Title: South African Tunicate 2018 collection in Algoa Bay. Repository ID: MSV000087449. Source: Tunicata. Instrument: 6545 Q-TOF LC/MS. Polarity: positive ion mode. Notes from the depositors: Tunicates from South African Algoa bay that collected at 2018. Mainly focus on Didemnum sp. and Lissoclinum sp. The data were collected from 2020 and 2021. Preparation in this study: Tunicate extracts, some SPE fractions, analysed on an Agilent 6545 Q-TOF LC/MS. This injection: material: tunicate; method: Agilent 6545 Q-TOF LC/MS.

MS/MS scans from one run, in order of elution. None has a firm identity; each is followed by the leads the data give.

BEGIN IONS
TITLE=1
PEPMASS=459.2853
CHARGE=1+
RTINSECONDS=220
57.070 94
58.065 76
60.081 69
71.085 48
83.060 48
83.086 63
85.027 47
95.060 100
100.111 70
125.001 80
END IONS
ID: By mass alone: 95.060 C5H7N2+, 83.086 C6H11+, 83.060 C4H7N2+, 71.085 C5H11+, 60.081 C3H10N+, 58.065 C3H8N+, 57.070 C4H9+. Formula: undetermined. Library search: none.

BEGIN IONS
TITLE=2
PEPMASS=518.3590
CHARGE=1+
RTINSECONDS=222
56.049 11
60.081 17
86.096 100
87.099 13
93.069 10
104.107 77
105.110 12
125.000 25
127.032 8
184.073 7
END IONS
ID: Tentatively the lipid LPC O-17:0 (C25H54NO6P, [M+Na]+). Estimated probability 0.58.
Fragment ions: m/z 56.049 C3H6N+; m/z 60.081 C3H10N+; m/z 86.096 C5H12N+; m/z 104.107 C5H14NO+

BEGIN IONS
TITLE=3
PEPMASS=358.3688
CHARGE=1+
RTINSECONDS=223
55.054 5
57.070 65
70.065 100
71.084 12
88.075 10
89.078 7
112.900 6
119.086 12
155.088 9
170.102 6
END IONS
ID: Likely formula C22H47NO2 ([M+H]+, ion C22H48NO2+). Class: Organonitrogen compounds. Estimated probability 0.87.
Chance of each structure for C22H47NO2 [M+H]+: Stearyldiethanolamine, CCCCCCCCCCCCCCCCCCN(CCO)CCO (18%); CC(CCOCCNCCOCCC(C)CC(C)(C)C)CC(C)(C)C (3%); other (79%)
Fragment ions: m/z 55.054 C4H7+; m/z 57.070 C4H9+; m/z 70.065 C4H8N+; m/z 88.075 C4H10NO+

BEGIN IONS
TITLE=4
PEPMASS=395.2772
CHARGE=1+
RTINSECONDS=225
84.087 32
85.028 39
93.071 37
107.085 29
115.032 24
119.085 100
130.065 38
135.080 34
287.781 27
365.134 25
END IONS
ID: By mass alone: 135.080 C9H11O+, 130.065 C9H8N+, 119.085 C9H11+, 107.085 C8H11+, 85.028 C4H5O2+. Commonly read as 130.065 (indole methylene), though other structures fit. Formula: undetermined. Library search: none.

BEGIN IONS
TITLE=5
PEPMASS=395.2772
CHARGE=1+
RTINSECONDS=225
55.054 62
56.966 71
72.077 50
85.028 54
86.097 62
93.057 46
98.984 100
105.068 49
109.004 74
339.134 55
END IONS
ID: By mass alone: 86.097 C5H12N+, 55.054 C4H7+. Commonly read as 86.097 (leucine or isoleucine immonium), though other structures fit. Formula: undetermined. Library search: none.

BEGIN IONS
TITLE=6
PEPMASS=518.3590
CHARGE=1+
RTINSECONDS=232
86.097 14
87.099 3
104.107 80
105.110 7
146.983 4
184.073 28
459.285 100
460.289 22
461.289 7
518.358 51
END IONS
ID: Likely the lipid LPC O-17:0 (C25H54NO6P, [M+Na]+). Estimated probability 0.72.
Fragment ions: m/z 86.097 C5H12N+; m/z 104.107 C5H14NO+; m/z 146.983 C4H4O4P+; m/z 459.285 C22H45NaO6P+ (loss of C3H9N); m/z 518.358 C25H54NNaO6P+ (precursor)

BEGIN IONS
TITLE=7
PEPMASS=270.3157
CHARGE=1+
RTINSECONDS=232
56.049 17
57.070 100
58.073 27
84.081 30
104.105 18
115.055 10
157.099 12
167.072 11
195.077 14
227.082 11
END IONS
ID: Composition C18H40N+; not identified further.

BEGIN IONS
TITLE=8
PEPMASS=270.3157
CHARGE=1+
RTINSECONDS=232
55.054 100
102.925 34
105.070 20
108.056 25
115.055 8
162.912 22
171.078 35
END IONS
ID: Composition C18H40N+; not identified further.

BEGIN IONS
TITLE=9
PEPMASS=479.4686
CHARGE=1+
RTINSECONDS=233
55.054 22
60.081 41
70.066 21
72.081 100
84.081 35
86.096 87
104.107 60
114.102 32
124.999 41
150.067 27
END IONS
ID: By mass alone: 104.107 C5H14NO+, 86.096 C5H12N+, 84.081 C5H10N+, 72.081 C4H10N+, 60.081 C3H10N+, 55.054 C4H7+. Commonly read as 104.107 (choline), 84.081 (lysine or pipecolate immonium), though other structures fit. Formula: undetermined. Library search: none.

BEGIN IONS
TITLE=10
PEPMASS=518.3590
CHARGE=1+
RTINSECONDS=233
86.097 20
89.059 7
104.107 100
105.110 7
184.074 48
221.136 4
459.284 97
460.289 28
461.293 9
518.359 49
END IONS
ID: Likely the lipid LPC O-17:0 (C25H54NO6P, [M+Na]+). Estimated probability 0.70.
Fragment ions: m/z 86.097 C5H12N+; m/z 104.107 C5H14NO+; m/z 459.284 C22H45NaO6P+ (loss of C3H9N); m/z 518.359 C25H54NNaO6P+ (precursor)

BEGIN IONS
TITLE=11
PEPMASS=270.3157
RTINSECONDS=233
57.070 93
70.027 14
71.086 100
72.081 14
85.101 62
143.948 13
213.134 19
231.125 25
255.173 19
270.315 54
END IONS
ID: Composition C18H40N+; not identified further. Class: Organonitrogen compounds. This scan alone may not settle the call. Estimated probability 0.94.
Fragment ions: m/z 57.070 C4H9+; m/z 71.086 C5H11+ (loss of C13H29N); m/z 72.081 C4H10N+ (loss of C14H30); m/z 85.101 C6H13+ (loss of C12H27N); m/z 270.315 C18H40N+ (precursor)

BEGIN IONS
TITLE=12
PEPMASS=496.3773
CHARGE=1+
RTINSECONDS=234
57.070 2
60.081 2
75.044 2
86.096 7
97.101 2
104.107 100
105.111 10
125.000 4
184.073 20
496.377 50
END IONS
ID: Likely the lipid LPC O-17:0 (C25H54NO6P, [M+H]+). Estimated probability 0.80.
Fragment ions: m/z 86.096 C5H12N+; m/z 104.107 C5H14NO+; m/z 496.377 C25H55NO6P+ (precursor)

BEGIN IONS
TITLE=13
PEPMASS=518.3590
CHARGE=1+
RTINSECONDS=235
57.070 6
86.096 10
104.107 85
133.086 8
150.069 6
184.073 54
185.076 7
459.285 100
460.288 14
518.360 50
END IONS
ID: Tentatively the lipid LPC O-17:0 (C25H54NO6P, [M+Na]+). Estimated probability 0.68.
Fragment ions: m/z 57.070 C4H9+; m/z 86.096 C5H12N+; m/z 104.107 C5H14NO+; m/z 459.285 C22H45NaO6P+ (loss of C3H9N); m/z 518.360 C25H54NNaO6P+ (precursor)

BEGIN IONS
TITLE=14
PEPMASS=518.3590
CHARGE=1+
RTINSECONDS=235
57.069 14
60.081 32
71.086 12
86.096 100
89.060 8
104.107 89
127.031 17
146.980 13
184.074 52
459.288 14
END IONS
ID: Tentatively the lipid LPC O-17:0 (C25H54NO6P, [M+Na]+). Estimated probability 0.58.
Fragment ions: m/z 60.081 C3H10N+; m/z 71.086 C5H11+; m/z 86.096 C5H12N+; m/z 104.107 C5H14NO+

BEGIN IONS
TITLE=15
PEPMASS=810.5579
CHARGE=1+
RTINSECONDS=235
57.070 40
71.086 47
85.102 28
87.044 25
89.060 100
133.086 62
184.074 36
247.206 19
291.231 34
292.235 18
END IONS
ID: By mass alone: 89.060 C4H9O2+, 87.044 C4H7O2+, 85.102 C6H13+, 71.086 C5H11+, 57.070 C4H9+. Commonly read as 89.060 (polyethylene glycol unit), though other structures fit. Formula: undetermined. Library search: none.

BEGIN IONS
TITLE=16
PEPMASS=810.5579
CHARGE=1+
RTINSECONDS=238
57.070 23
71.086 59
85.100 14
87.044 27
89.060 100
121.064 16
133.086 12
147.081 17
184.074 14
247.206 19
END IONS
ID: [M+NH4]+ of C41H76O14; a weak lead is CCCCCCCCCc1ccc(OCCOCCOCCOCCOCCOCCOCCOCCOCCOCCOCCOCCOCCO)cc1 or something close to it. Estimated probability 0.51.
Chance of each structure for C41H76O14 [M+NH4]+: CCCCCCCCCc1ccc(OCCOCCOCCOCCOCCOCCOCCOCCOCCOCCOCCOCCOCCO)cc1 (36%); other (64%)
Fragment ions: m/z 57.070 C4H9+; m/z 71.086 C5H11+; m/z 85.100 C6H13+; m/z 87.044 C4H7O2+; m/z 89.060 C4H9O2+; m/z 121.064 C8H9O+; m/z 133.086 C6H13O3+; m/z 147.081 C10H11O+; m/z 247.206 C17H27O+

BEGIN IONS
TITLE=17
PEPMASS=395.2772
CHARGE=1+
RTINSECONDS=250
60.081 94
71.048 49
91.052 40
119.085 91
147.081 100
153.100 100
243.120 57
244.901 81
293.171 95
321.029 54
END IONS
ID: By mass alone: 119.085 C9H11+, 60.081 C3H10N+. Formula: undetermined. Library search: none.

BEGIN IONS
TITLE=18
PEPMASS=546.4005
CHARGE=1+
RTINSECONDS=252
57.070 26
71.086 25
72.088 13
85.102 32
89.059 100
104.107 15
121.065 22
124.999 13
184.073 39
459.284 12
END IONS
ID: By mass alone: 121.065 C8H9O+, 104.107 C5H14NO+, 89.059 C4H9O2+, 85.102 C6H13+, 71.086 C5H11+, 57.070 C4H9+. Commonly read as 89.059 (polyethylene glycol unit), though other structures fit. Formula: undetermined. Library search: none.

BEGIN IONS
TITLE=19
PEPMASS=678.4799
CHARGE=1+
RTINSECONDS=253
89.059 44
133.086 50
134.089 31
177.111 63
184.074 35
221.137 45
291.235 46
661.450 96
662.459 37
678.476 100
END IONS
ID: By mass alone: 133.086 C6H13O3+, 89.059 C4H9O2+. Commonly read as 133.086 (polyethylene glycol unit), 89.059 (polyethylene glycol unit), though other structures fit. Formula: undetermined. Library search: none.

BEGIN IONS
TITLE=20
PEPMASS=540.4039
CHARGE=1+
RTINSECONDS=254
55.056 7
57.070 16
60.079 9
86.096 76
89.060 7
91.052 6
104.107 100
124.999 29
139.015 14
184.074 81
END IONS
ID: Likely formula C27H58NO7P ([M+H]+, ion C27H59NO7P+). Estimated probability 0.80.
Fragment ions: m/z 57.070 C4H9+; m/z 86.096 C5H12N+; m/z 104.107 C5H14NO+; m/z 124.999 C2H6O4P+; m/z 139.015 C3H8O4P+

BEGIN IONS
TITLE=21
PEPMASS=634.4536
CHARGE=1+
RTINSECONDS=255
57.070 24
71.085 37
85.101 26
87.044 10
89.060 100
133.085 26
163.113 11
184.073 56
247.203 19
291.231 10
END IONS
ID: By mass alone: 89.060 C4H9O2+, 87.044 C4H7O2+, 85.101 C6H13+, 71.085 C5H11+, 57.070 C4H9+. Commonly read as 89.060 (polyethylene glycol unit), though other structures fit. Formula: undetermined. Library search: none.

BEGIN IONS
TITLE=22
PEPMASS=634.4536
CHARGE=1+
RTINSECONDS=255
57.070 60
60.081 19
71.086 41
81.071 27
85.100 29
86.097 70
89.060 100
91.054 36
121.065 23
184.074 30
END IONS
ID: Tentative composition C33H64NO10+. Estimated probability 0.90.
Fragment ions: m/z 57.070 C4H9+; m/z 71.086 C5H11+; m/z 85.100 C6H13+; m/z 89.060 C4H9O2+; m/z 91.054 C7H7+; m/z 121.065 C8H9O+

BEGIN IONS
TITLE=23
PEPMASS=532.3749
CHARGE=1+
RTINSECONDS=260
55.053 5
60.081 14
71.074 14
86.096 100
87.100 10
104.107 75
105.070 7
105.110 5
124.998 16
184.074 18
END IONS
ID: Likely the lipid LPC O-18:0 (C26H56NO6P, [M+Na]+). Estimated probability 0.72.
Fragment ions: m/z 55.053 C4H7+; m/z 60.081 C3H10N+; m/z 86.096 C5H12N+; m/z 104.107 C5H14NO+; m/z 105.070 C8H9+

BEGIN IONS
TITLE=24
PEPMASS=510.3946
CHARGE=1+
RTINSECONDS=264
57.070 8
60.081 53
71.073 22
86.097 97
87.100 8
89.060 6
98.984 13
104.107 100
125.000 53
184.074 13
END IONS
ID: Likely formula C26H56NO6P ([M+H]+, ion C26H57NO6P+). Estimated probability 0.88.
Fragment ions: m/z 57.070 C4H9+; m/z 60.081 C3H10N+; m/z 86.097 C5H12N+; m/z 98.984 H4O4P+; m/z 104.107 C5H14NO+; m/z 125.000 C2H6O4P+

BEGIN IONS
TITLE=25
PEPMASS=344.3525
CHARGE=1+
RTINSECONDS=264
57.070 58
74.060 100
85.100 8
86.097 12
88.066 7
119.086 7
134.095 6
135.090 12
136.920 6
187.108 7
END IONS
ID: Tentative composition C21H46NO2+. Estimated probability 0.87.
Fragment ions: m/z 57.070 C4H9+; m/z 74.060 C3H8NO+; m/z 86.097 C5H12N+

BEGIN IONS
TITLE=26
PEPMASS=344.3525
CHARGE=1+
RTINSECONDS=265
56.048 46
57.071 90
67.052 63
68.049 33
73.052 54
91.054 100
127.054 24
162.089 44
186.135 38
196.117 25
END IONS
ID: Composition C21H46NO2+; not identified further. This scan alone may not settle the call.

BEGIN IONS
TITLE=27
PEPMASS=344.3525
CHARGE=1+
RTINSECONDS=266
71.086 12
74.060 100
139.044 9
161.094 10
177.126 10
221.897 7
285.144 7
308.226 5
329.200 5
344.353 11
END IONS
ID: Tentative composition C21H46NO2+. Estimated probability 0.63.
Fragment ions: m/z 71.086 C5H11+; m/z 74.060 C3H8NO+; m/z 344.353 C21H46NO2+ (precursor)

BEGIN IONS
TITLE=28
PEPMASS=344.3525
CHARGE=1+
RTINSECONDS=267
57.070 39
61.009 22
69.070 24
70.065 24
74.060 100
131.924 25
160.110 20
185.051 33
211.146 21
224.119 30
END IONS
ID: Composition C21H46NO2+; not identified further. This scan alone may not settle the call. Much of the strong signal is not assigned to this ion.

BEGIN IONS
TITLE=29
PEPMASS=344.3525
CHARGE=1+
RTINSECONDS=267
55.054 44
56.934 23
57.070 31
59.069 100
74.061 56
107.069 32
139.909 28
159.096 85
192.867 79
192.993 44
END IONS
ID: Tentative composition C21H46NO2+. This scan alone may not settle the call. Much of the strong signal is not assigned to this ion.

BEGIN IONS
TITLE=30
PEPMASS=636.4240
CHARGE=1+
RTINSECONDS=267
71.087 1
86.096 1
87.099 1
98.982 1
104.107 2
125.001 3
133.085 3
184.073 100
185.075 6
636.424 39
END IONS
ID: Likely formula C32H62NO9P ([M+H]+, ion C32H63NO9P+). Estimated probability 0.84.

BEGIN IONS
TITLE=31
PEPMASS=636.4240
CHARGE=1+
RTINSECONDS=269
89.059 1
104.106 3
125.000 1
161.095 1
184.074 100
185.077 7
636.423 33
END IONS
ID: Likely formula C32H62NO9P ([M+H]+, ion C32H63NO9P+). Class: Glycerophospholipids. Estimated probability 0.84.

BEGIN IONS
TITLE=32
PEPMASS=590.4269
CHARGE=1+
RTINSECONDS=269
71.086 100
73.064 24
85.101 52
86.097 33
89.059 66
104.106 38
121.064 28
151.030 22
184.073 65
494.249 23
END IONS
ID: By mass alone: 104.106 C5H14NO+, 89.059 C4H9O2+, 86.097 C5H12N+, 85.101 C6H13+, 71.086 C5H11+. Commonly read as 104.106 (choline), 89.059 (polyethylene glycol unit), though other structures fit. Formula: undetermined. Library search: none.

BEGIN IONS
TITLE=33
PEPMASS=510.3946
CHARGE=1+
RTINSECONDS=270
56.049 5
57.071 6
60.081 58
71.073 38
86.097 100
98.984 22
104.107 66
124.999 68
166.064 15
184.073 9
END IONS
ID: Likely formula C26H56NO6P ([M+H]+, ion C26H57NO6P+). Estimated probability 0.86.
Fragment ions: m/z 56.049 C3H6N+; m/z 57.071 C4H9+; m/z 60.081 C3H10N+; m/z 86.097 C5H12N+; m/z 98.984 H4O4P+; m/z 104.107 C5H14NO+; m/z 124.999 C2H6O4P+

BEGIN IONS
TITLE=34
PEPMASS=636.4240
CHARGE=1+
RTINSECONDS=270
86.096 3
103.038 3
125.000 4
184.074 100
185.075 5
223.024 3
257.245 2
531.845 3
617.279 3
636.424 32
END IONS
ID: Likely formula C32H62NO9P ([M+H]+, ion C32H63NO9P+). Estimated probability 0.82.
